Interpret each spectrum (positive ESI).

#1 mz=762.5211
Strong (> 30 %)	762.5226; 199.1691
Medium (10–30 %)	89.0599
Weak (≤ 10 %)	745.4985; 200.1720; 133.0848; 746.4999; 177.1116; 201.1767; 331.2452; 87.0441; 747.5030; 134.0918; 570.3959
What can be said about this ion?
Likely CCCCCCCCCC(=O)OCCOCCOCCOCCOCCOCCOCCOCCOCCOCCOCCOCCOCCO (C36H72O15, [M+NH4]+). Class: Fatty Acyls. (p = 0.73). Eluted at 337 s.
Peaks:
89.0599 C4H9O2+ (piece *CCOCCO)
177.1116 C8H17O4+ (piece *CCOCCOCCOCCO)
199.1691 C12H23O2+ (piece *CCOC(=O)CCCCCCCCC)
762.5226 C36H76NO15+ (precursor)
Candidates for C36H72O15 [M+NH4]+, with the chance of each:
CCCCCCCCCC(=O)OCCOCCOCCOCCOCCOCCOCCOCCOCCOCCOCCOCCOCCO, p=0.73
other, p=0.27

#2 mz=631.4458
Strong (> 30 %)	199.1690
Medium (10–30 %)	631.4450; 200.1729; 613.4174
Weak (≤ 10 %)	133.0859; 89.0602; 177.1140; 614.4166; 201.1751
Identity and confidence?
Low-mass fragments fit 89.0602 C4H9O2+. Formula: undetermined. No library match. Eluted at 337 s.

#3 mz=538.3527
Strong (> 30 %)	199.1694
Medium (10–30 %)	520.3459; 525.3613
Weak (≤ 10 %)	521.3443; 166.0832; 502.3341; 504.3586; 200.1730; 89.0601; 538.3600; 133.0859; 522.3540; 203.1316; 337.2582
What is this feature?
Ranked ion formulas (unconfirmed): C26H53NO8P+, score 0.42. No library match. Eluted at 339 s.

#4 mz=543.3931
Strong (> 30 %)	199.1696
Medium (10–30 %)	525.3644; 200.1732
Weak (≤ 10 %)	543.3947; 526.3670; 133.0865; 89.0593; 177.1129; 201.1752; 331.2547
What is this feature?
Tentative composition C36H51N2O2+. This ion alone may not settle the call. (p = 0.52). Eluted at 337 s.
Peaks:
199.1696 C12H23O2+
543.3947 C36H51N2O2+ (precursor)

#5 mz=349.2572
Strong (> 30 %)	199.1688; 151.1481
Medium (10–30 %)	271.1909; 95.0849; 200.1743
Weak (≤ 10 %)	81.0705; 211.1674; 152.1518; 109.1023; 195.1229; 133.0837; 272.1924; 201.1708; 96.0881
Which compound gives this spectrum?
Likely 2-[2-[2-(2-hydroxyethoxy)ethoxy]ethoxy]ethyl decanoate, CCCCCCCCCC(=O)OCCOCCOCCOCCO (C18H36O6, [M+H]+). (p = 0.71). Eluted at 334 s.
Peaks:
81.0705 C6H9+
95.0849 C7H11+
151.1481 C11H19+
199.1688 C12H23O2+ (piece *CCOC(=O)CCCCCCCCC)
271.1909 C15H27O4+
Candidates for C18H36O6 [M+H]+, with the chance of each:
2-[2-[2-(2-hydroxyethoxy)ethoxy]ethoxy]ethyl decanoate, CCCCCCCCCC(=O)OCCOCCOCCOCCO, p=0.71
other, p=0.29

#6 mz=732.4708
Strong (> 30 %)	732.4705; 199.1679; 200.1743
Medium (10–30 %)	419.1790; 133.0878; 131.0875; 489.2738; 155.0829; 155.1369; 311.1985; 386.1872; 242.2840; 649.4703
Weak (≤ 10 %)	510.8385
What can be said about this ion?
Composition C34H70NO15+; not identified further. A better scan would help confirm this. Eluted at 339 s.

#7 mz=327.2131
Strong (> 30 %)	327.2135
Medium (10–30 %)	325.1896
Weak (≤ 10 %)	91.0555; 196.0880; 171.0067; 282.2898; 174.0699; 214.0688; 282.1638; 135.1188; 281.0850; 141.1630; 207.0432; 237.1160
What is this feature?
Composition C16H32NaO5+; not identified further. This ion alone may not settle the call. Eluted at 334 s.

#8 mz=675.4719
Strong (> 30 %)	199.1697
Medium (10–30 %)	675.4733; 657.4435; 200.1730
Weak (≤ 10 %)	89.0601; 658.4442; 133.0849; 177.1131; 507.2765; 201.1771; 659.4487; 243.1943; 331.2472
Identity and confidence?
Likely CCCCCCCCCC(=O)OCCOCCOCCOCCOCCOCCOCCOCCOCCOCCOCCO (C32H64O13, [M+NH4]+). Class: Fatty Acyls. The selected precursor is its M+1 isotope peak. (p = 0.70). Eluted at 337 s.

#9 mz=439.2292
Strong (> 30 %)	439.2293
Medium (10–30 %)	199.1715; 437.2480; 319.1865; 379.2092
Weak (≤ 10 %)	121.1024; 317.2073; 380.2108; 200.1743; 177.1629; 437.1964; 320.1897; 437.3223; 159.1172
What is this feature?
Tentative composition C21H36NaO8+. A better scan would help confirm this. Eluted at 340 s.

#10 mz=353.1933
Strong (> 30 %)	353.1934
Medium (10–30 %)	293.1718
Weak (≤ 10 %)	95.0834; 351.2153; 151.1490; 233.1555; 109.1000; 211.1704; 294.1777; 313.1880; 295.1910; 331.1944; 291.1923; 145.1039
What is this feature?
Composition C17H30NaO6+; not identified further. A better scan would help confirm this. Eluted at 333 s.

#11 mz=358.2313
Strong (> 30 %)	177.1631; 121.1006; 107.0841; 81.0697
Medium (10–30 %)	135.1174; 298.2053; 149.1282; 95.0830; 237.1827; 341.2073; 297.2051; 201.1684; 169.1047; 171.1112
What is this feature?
Low-mass fragments fit 149.1282 C6H17N2O2+, 135.1174 C10H15+, 121.1006 C9H13+, 81.0697 C6H9+. Formula: undetermined. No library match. Eluted at 342 s.

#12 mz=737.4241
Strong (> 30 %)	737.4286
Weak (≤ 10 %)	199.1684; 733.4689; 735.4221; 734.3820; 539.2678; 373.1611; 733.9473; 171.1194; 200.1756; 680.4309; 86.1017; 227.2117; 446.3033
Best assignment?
Tentative composition C34H66NaO15+. This ion alone may not settle the call. Eluted at 338 s.

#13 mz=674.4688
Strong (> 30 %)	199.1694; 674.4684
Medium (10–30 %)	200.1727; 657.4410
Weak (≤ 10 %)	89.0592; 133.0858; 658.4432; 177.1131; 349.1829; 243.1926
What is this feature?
Likely CCCCCCCCCC(=O)OCCOCCOCCOCCOCCOCCOCCOCCOCCOCCOCCO (C32H64O13, [M+NH4]+). Class: Fatty Acyls. (p = 0.76). Eluted at 336 s.
Peaks:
89.0592 C4H9O2+ (piece *CCOCCO)
199.1694 C12H23O2+ (piece *CCOC(=O)CCCCCCCCC)
657.4410 C32H65O13+
674.4684 C32H68NO13+ (precursor)
Candidates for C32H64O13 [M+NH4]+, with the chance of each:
CCCCCCCCCC(=O)OCCOCCOCCOCCOCCOCCOCCOCCOCCOCCOCCO, p=0.76
other, p=0.24

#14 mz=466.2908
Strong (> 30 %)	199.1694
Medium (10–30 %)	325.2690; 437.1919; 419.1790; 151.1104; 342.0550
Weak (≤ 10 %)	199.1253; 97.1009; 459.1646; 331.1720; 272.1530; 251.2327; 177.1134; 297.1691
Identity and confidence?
Composition C22H45NO7P+; not identified further. A better scan would help confirm this. (p = 0.96). Eluted at 339 s.
Peaks:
97.1009 C7H13+
151.1104 C10H15O+
199.1694 C12H23O2+

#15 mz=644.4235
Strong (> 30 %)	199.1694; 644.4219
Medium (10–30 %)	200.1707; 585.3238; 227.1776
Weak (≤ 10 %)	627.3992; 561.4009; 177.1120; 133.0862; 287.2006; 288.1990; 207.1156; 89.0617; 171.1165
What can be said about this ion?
Tentative composition C30H62NO13+. A better scan would help confirm this. (p = 0.83). Eluted at 338 s.
Peaks:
171.1165 C13H15+
177.1120 C8H17O4+
199.1694 C12H23O2+
207.1156 C16H15+
227.1776 C17H23+
287.2006 C19H27O2+
644.4219 C30H62NO13+ (precursor)

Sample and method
Organism: Homo sapiens
Mass spectrometer: maXis
Study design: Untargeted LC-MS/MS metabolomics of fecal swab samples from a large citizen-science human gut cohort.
Clinical group: unhealthy (not otherwise specified)
Material: feces
Extract: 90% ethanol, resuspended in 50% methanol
Data set: AmericanGut3K dataset
